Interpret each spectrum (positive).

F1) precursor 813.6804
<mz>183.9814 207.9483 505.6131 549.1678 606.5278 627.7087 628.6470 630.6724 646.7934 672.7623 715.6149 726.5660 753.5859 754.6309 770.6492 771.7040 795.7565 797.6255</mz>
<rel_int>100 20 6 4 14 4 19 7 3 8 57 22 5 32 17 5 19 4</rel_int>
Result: Best ion formula, uncertain: C47H94N2O6P+. This scan alone may not settle the call. Retention 3654 s.

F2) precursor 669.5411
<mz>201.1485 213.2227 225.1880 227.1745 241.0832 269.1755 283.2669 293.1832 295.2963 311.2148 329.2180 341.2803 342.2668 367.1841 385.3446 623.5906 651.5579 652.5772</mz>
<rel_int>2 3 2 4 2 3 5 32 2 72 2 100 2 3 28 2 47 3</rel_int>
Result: Composition C43H73O5+; not identified further. This scan alone may not settle the call. Much of the strong signal is not assigned to this ion. Retention 3655 s.

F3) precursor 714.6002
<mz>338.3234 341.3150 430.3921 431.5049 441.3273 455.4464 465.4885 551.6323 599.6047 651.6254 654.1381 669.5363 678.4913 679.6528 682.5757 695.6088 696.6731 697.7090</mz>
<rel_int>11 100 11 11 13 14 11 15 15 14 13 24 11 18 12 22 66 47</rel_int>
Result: Best ion formula, uncertain: C45H80NO5+. This scan alone may not settle the call. Retention 3655 s.

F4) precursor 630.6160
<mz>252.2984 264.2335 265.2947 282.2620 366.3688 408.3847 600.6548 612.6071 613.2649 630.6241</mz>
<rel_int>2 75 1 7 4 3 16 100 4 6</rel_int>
<annotation>"" "" "" "" "" "" "" "C42H78NO+ (H2O lost)" "" "C42H80NO2+ precursor"</annotation>
Result: A weak lead: Cer 42:2;O2, C42H81NO3, [M+H-H2O]+. This scan alone may not settle the call. (p = 0.63). Retention 3659 s.

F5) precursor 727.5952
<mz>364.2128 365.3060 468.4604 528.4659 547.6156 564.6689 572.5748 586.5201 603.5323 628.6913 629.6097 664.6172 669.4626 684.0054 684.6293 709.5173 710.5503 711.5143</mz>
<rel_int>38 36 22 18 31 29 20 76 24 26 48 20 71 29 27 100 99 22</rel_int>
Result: Best ion formula, uncertain: C45H79N2O5+. This ion alone may not settle the call. Retention 3661 s.

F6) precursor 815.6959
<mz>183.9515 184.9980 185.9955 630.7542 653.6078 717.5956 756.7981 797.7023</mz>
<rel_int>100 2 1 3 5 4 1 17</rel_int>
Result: Best ion formula, uncertain: C47H96N2O6P+. Much of the strong signal is not assigned to this ion. Retention 3664 s.

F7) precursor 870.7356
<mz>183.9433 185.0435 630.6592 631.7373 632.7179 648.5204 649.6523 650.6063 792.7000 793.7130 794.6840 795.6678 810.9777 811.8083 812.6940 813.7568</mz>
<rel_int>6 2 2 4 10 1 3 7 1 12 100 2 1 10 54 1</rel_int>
<annotation>"" "" "" "" "" "" "" "C41H80NO4+" "" "" "C48H92NO7+ (C3H8O2 lost)" "" "" "" "C48H94NO8+ (C3H6O lost)" ""</annotation>
Result: Best ion formula, uncertain: C51H100NO9+. This scan alone may not settle the call. (p = 0.72). Retention 3664 s.

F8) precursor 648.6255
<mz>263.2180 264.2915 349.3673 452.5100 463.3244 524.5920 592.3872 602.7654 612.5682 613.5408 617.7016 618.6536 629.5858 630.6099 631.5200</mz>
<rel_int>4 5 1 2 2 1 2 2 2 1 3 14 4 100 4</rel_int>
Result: Best ion formula, uncertain: C42H82NO3+. Retention 3664 s.

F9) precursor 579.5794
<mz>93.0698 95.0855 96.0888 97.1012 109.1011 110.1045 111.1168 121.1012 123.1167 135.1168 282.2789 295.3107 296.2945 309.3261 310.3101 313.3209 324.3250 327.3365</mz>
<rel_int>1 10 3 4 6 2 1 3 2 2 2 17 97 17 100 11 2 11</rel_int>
<annotation>"" "C7H11+" "" "C7H13+" "C8H13+" "" "" "" "" "" "" "C19H39N2+" "C19H38NO+" "C20H41N2+" "C20H40NO+" "C19H41N2O+" "" "C20H43N2O+"</annotation>
Result: Likely N-[2-(heptadecanoylamino)ethyl]octadecanamide, CCCCCCCCCCCCCCCCCC(=O)NCCNC(=O)CCCCCCCCCCCCCCCC or a close isomer (C37H74N2O2, [M+H]+). Class: Fatty Acyls. (p = 0.74). Retention 3664 s.
Chance of each structure for C37H74N2O2 [M+H]+: N-[2-(heptadecanoylamino)ethyl]octadecanamide, CCCCCCCCCCCCCCCCCC(=O)NCCNC(=O)CCCCCCCCCCCCCCCC, p=74%; none of these, p=26%

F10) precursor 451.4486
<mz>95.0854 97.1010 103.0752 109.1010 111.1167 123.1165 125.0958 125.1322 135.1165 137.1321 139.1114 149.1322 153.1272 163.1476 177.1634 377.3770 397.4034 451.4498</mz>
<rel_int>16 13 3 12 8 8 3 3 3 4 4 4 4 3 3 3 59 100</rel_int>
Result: Formula candidates: C30H59O2+ (score 0.88, explains 100%). If C30H59O2+: main product ions: 397.4034 C26H53O2+, 377.3770 C26H49O+, 177.1634 C13H21+, 163.1476 C12H19+, 153.1272 C10H17O+, 149.1322 C11H17+, 139.1114 C9H15O+, 137.1321 C10H17+, 135.1165 C10H15+, 125.1322 C9H17+, 125.0958 C8H13O+, 123.1165 C9H15+, 111.1167 C8H15+, 109.1010 C8H13+, 103.0752 C5H11O2+, 97.1010 C7H13+, 95.0854 C7H11+. Retention 3666 s.

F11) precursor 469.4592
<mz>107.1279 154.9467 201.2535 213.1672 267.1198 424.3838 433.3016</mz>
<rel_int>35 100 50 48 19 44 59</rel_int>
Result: Best ion formula, uncertain: C30H61O3+. This scan alone may not settle the call. Retention 3667 s.

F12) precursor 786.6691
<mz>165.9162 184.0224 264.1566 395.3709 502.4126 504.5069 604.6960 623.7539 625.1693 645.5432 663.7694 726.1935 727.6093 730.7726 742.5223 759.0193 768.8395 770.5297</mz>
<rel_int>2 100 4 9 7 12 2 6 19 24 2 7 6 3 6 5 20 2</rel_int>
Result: Best ion formula, uncertain: C46H90NO8+. What was isolated is the M+2 isotope of that ion. Retention 3670 s.

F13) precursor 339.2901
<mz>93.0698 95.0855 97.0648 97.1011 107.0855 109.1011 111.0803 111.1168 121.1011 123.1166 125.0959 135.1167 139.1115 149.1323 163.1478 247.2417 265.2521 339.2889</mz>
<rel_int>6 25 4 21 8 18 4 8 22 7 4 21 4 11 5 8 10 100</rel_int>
<annotation>"C7H9+" "C7H11+" "C6H9O+" "C7H13+" "C8H11+" "C8H13+" "C7H11O+" "C8H15+" "C9H13+" "C9H15+" "C8H13O+" "C10H15+" "C9H15O+" "C11H17+" "C12H19+" "C18H31+ (C3H8O3 lost)" "C18H33O+ (C3H6O2 lost)" "C21H39O3+ precursor"</annotation>
Result: Ion C21H39O3+, likely [M+H-H2O]+ of C21H40O4; structure open. (p = 0.84). Retention 3672 s.

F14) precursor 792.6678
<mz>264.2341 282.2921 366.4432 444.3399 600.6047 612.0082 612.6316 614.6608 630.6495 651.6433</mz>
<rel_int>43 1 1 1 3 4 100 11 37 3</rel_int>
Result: Composition C48H90NO7+; not identified further. This scan alone may not settle the call. Retention 3676 s.

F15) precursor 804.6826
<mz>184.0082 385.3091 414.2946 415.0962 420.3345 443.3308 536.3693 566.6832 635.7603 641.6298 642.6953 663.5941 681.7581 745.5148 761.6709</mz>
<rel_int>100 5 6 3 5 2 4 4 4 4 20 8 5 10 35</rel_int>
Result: Best ion formula, uncertain: C46H95NO7P+. This scan alone may not settle the call. Retention 3677 s.

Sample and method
Organism: Mus musculus
Mass spectrometer: LTQ Orbitrap Velos
Method: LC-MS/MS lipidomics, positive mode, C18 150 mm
Time: 2 days
Treatment: mock (PBS)
Extract: MPLEx chloroform/methanol, lipid phase
Strain: C57BL/6J
Material: brain cortex
Title: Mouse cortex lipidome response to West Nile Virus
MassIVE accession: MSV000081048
